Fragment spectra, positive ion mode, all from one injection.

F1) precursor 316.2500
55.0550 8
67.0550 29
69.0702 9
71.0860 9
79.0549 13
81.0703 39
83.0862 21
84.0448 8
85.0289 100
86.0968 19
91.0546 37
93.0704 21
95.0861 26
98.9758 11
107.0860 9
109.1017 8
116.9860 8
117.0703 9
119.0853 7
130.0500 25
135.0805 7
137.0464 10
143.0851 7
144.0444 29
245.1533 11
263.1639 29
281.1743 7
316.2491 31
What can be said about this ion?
Composition C17H34NO4+; not identified further. A better scan would help confirm this. tR 303 s.
Annotated peaks: 316.2491: C17H34NO4+ precursor; 143.0851: C11H11+; 135.0805: C9H11O+; 130.0500: C5H8NO3+; 119.0853: C9H11+; 117.0703: C9H9+; 109.1017: C8H13+; 107.0860: C8H11+; 95.0861: C7H11+; 93.0704: C7H9+; 91.0546: C7H7+; 86.0968: C5H12N+; 85.0289: C4H5O2+; 84.0448: C4H6NO+; 83.0862: C6H11+; 81.0703: C6H9+; 79.0549: C6H7+; 71.0860: C5H11+; 69.0702: C5H9+; 67.0550: C5H7+; 55.0550: C4H7+

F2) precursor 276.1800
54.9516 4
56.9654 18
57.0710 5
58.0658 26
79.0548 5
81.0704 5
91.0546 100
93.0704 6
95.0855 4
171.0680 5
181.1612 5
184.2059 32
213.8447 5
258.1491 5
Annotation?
Best ion formula, uncertain: C13H26NO5+. A better scan would help confirm this. tR 344 s.
Annotated peaks: 95.0855: C7H11+; 93.0704: C7H9+; 91.0546: C7H7+; 81.0704: C6H9+; 79.0548: C6H7+; 58.0658: C3H8N+; 57.0710: C4H9+

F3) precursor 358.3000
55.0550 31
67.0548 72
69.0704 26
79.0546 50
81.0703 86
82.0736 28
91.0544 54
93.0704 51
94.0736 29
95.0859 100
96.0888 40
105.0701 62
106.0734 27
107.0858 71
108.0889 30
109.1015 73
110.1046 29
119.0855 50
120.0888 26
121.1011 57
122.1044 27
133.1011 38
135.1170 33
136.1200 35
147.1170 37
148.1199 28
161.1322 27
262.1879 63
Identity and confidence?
By mass alone: 147.1170 C11H15+, 135.1170 C10H15+, 109.1015 C8H13+, 107.0858 C8H11+, 105.0701 C8H9+, 95.0859 C7H11+, 93.0704 C7H9+, 91.0544 C7H7+, 81.0703 C6H9+, 79.0546 C6H7+, 69.0704 C5H9+, 67.0548 C5H7+, 55.0550 C4H7+. No formula scored well. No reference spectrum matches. tR 355 s.

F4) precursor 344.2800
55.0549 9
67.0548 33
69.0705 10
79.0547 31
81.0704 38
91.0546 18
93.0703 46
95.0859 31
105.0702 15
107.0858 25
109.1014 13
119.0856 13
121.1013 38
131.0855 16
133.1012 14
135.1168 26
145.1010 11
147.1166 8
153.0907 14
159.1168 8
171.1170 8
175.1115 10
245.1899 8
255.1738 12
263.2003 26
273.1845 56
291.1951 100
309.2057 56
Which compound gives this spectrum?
Composition C19H38NO4+; not identified further. A better scan would help confirm this. tR 339 s.
Annotated peaks: 263.2003: C17H27O2+ loss of C2H11NO2; 245.1899: C17H25O+ loss of C2H13NO3; 175.1115: C12H15O+; 171.1170: C13H15+; 159.1168: C12H15+; 153.0907: C9H13O2+; 147.1166: C11H15+; 145.1010: C11H13+; 135.1168: C10H15+; 133.1012: C10H13+; 131.0855: C10H11+; 121.1013: C9H13+; 119.0856: C9H11+; 109.1014: C8H13+; 107.0858: C8H11+; 105.0702: C8H9+; 95.0859: C7H11+; 93.0703: C7H9+; 91.0546: C7H7+; 81.0704: C6H9+; 79.0547: C6H7+; 69.0705: C5H9+; 67.0548: C5H7+; 55.0549: C4H7+

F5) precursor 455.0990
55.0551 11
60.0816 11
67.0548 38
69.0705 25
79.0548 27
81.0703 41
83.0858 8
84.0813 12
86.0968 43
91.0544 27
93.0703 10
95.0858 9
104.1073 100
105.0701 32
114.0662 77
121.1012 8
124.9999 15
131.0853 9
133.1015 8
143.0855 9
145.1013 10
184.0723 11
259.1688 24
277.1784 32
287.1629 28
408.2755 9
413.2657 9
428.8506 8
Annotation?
By mass alone: 133.1015 C10H13+, 105.0701 C8H9+, 104.1073 C5H14NO+, 95.0858 C7H11+, 93.0703 C7H9+, 91.0544 C7H7+, 86.0968 C5H12N+, 84.0813 C5H10N+, 83.0858 C6H11+, 81.0703 C6H9+, 79.0548 C6H7+, 69.0705 C5H9+, 67.0548 C5H7+, 60.0816 C3H10N+, 55.0551 C4H7+. No formula scored well. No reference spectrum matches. tR 288 s.

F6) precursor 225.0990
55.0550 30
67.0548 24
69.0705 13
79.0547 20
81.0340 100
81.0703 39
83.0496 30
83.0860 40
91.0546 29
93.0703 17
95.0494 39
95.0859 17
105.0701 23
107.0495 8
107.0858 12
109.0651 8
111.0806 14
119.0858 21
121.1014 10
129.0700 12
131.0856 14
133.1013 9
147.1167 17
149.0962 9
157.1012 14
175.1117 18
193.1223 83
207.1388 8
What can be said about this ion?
By mass alone: 133.1013 C10H13+, 129.0700 C10H9+, 121.1014 C9H13+, 119.0858 C9H11+, 107.0858 C8H11+, 105.0701 C8H9+, 95.0859 C7H11+, 93.0703 C7H9+, 91.0546 C7H7+, 83.0860 C6H11+, 81.0703 C6H9+, 79.0547 C6H7+, 69.0705 C5H9+, 67.0548 C5H7+, 55.0550 C4H7+. No formula scored well. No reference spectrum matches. tR 304 s.

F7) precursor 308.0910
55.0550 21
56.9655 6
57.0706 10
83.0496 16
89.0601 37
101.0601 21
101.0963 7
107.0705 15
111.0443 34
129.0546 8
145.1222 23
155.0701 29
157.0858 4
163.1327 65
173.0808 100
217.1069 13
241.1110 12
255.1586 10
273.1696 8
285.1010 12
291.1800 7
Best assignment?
By mass alone: 107.0705 C4H11O3+, 89.0601 C4H9O2+, 57.0706 C4H9+, 55.0550 C4H7+. Candidate ion formulas, none certain: C10H18N3O6S+, score 0.12. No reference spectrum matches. tR 297 s.

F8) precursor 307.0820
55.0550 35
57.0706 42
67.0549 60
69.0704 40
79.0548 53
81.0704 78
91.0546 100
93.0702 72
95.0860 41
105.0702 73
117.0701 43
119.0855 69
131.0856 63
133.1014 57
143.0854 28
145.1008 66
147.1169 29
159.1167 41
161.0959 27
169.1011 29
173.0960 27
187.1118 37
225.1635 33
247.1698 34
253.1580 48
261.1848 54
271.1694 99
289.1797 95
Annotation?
Best ion formula, uncertain: C16H11N4O3+. This spectrum alone may not be enough to confirm it. tR 328 s.

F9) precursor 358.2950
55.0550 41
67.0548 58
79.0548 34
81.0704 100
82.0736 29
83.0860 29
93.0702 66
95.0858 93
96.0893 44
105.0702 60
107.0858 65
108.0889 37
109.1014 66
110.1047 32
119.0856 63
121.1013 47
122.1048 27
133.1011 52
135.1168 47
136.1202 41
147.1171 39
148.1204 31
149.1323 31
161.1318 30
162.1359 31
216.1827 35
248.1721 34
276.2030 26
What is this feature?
Best ion formula, uncertain: C20H40NO4+. A better scan would help confirm this. tR 334 s.
Annotated peaks: 161.1318: C12H17+; 149.1323: C11H17+; 147.1171: C11H15+; 135.1168: C10H15+; 133.1011: C10H13+; 121.1013: C9H13+; 119.0856: C9H11+; 109.1014: C8H13+; 107.0858: C8H11+; 105.0702: C8H9+; 95.0858: C7H11+; 93.0702: C7H9+; 83.0860: C6H11+; 81.0704: C6H9+; 79.0548: C6H7+; 67.0548: C5H7+; 55.0550: C4H7+

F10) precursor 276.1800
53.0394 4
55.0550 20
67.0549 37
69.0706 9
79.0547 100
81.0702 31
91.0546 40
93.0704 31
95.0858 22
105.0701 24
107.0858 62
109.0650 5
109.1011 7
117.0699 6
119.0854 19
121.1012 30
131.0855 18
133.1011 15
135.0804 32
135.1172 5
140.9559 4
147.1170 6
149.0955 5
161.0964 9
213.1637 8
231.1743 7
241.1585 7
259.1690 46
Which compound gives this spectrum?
Best ion formula, uncertain: C13H26NO5+. tR 323 s.
Annotated peaks: 161.0964: C11H13O+; 149.0955: C10H13O+; 147.1170: C11H15+; 135.1172: C10H15+; 135.0804: C9H11O+; 133.1011: C10H13+; 131.0855: C10H11+; 121.1012: C9H13+; 119.0854: C9H11+; 117.0699: C9H9+; 109.1011: C8H13+; 109.0650: C7H9O+; 107.0858: C8H11+; 105.0701: C8H9+; 95.0858: C7H11+; 93.0704: C7H9+; 91.0546: C7H7+; 81.0702: C6H9+; 79.0547: C6H7+; 69.0706: C5H9+; 67.0549: C5H7+; 55.0550: C4H7+; 53.0394: C4H5+

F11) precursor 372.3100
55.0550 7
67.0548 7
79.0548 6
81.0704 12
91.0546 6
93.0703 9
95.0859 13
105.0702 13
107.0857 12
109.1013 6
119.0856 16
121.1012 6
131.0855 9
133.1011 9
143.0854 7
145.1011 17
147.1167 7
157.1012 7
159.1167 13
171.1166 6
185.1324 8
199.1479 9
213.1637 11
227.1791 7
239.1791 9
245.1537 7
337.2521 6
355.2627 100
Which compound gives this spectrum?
Best ion formula, uncertain: C21H42NO4+. A better scan would help confirm this. Some main peaks are unassigned, so the spectrum may be mixed. tR 333 s.

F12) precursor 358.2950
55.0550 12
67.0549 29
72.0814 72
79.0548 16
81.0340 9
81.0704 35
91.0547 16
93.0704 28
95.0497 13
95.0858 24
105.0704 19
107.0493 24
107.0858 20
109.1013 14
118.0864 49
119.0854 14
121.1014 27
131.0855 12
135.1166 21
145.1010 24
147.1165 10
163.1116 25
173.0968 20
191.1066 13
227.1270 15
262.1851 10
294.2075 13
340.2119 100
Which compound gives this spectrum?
Best ion formula, uncertain: C20H40NO4+. A better scan would help confirm this. tR 303 s.
Annotated peaks: 191.1066: C12H15O2+; 173.0968: C12H13O+; 163.1116: C11H15O+; 147.1165: C11H15+; 145.1010: C11H13+; 135.1166: C10H15+; 131.0855: C10H11+; 121.1014: C9H13+; 119.0854: C9H11+; 118.0864: C5H12NO2+; 109.1013: C8H13+; 107.0858: C8H11+; 107.0493: C7H7O+; 105.0704: C8H9+; 95.0858: C7H11+; 95.0497: C6H7O+; 93.0704: C7H9+; 91.0547: C7H7+; 81.0704: C6H9+; 81.0340: C5H5O+; 79.0548: C6H7+; 72.0814: C4H10N+; 67.0549: C5H7+; 55.0550: C4H7+

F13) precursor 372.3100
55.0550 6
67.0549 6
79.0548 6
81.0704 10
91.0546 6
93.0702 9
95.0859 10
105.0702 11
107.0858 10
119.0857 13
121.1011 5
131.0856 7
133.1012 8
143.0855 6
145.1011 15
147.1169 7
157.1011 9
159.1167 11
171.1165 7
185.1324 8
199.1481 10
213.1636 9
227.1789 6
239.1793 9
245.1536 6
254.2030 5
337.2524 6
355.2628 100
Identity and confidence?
Composition C21H42NO4+; not identified further. A better scan would help confirm this. Some main peaks are unassigned, so the spectrum may be mixed. tR 306 s.

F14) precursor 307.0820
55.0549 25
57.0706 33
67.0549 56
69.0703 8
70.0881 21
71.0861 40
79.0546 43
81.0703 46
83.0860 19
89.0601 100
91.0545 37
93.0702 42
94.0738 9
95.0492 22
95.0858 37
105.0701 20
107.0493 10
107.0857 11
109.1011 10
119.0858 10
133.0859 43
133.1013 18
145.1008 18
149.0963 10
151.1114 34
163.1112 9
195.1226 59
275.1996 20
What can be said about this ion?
Best ion formula, uncertain: C15H15O7+. This spectrum alone may not be enough to confirm it. tR 359 s.
Annotated peaks: 145.1008: C11H13+; 119.0858: C9H11+; 107.0857: C8H11+; 107.0493: C7H7O+; 105.0701: C8H9+; 95.0858: C7H11+; 95.0492: C6H7O+; 93.0702: C7H9+; 91.0545: C7H7+; 89.0601: C4H9O2+; 81.0703: C6H9+; 79.0546: C6H7+; 69.0703: C5H9+; 67.0549: C5H7+; 57.0706: C4H9+; 55.0549: C4H7+

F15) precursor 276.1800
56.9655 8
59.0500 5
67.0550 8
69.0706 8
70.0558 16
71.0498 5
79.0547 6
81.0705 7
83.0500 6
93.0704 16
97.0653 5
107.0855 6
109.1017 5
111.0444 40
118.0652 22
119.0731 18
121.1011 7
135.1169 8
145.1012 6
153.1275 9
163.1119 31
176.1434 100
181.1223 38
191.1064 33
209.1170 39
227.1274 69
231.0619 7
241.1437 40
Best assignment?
Best ion formula, uncertain: C13H26NO5+. A better scan would help confirm this. tR 286 s.
Annotated peaks: 241.1437: C13H21O4+ loss of H2O + NH3; 227.1274: C12H19O4+ loss of CH7NO; 209.1170: C12H17O3+ loss of CH9NO2; 191.1064: C12H15O2+ loss of CH11NO3; 181.1223: C11H17O2+ loss of C2H9NO3; 176.1434: C12H18N+; 163.1119: C11H15O+; 153.1275: C10H17O+; 145.1012: C11H13+; 135.1169: C10H15+; 121.1011: C9H13+; 118.0652: C8H8N+; 111.0444: C6H7O2+; 109.1017: C8H13+; 107.0855: C8H11+; 97.0653: C6H9O+; 93.0704: C7H9+; 83.0500: C5H7O+; 81.0705: C6H9+; 79.0547: C6H7+; 71.0498: C4H7O+; 69.0706: C5H9+; 67.0550: C5H7+; 59.0500: C3H7O+

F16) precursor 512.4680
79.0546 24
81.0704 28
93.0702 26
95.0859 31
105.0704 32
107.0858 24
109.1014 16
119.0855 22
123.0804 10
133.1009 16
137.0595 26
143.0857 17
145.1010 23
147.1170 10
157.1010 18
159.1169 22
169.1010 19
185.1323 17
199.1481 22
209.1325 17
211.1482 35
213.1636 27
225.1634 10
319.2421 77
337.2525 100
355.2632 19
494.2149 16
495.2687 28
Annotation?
By mass alone: 147.1170 C11H15+, 143.0857 C11H11+, 109.1014 C8H13+, 107.0858 C8H11+, 105.0704 C8H9+, 95.0859 C7H11+, 93.0702 C7H9+, 81.0704 C6H9+, 79.0546 C6H7+. No formula scored well. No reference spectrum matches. tR 305 s.

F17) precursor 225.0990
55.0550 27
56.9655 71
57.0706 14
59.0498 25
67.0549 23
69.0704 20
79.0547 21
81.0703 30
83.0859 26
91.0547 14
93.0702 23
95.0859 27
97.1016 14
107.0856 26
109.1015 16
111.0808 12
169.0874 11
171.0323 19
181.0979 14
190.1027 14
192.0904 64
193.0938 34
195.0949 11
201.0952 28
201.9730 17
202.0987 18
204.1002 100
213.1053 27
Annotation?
By mass alone: 109.1015 C8H13+, 107.0856 C8H11+, 95.0859 C7H11+, 93.0702 C7H9+, 91.0547 C7H7+, 83.0859 C6H11+, 81.0703 C6H9+, 79.0547 C6H7+, 69.0704 C5H9+, 67.0549 C5H7+, 59.0498 C3H7O+, 57.0706 C4H9+, 55.0550 C4H7+. No formula scored well. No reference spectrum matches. tR 340 s.

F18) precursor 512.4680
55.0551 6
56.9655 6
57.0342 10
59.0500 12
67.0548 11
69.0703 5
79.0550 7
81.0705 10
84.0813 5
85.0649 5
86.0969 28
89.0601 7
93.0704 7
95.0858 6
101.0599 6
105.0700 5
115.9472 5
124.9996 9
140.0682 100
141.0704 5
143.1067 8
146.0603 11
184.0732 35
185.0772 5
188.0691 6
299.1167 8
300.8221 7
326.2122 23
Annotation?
By mass alone: 95.0858 C7H11+, 93.0704 C7H9+, 89.0601 C4H9O2+, 86.0969 C5H12N+, 84.0813 C5H10N+, 81.0705 C6H9+, 79.0550 C6H7+, 67.0548 C5H7+, 59.0500 C3H7O+, 57.0342 C3H5O+, 55.0551 C4H7+. No formula scored well. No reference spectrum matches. tR 348 s.

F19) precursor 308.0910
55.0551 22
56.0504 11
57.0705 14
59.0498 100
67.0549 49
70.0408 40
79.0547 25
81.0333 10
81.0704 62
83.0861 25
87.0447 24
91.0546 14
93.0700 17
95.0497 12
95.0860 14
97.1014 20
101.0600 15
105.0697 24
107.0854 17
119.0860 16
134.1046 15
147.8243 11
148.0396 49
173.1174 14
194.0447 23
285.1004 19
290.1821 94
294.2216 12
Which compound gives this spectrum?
By mass alone: 119.0860 C9H11+, 97.1014 C7H13+, 95.0860 C7H11+, 93.0700 C7H9+, 91.0546 C7H7+, 87.0447 C4H7O2+, 83.0861 C6H11+, 81.0704 C6H9+, 79.0547 C6H7+, 67.0549 C5H7+, 59.0498 C3H7O+, 57.0705 C4H9+, 56.0504 C3H6N+, 55.0551 C4H7+. No formula scored well. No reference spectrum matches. tR 331 s.

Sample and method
Species: Papio
MS platform: Q Exactive
Preparation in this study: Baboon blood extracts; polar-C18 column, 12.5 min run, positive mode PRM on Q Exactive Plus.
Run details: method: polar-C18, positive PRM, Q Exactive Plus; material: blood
Study: Massive UTEP BB Pos PRM 04192019
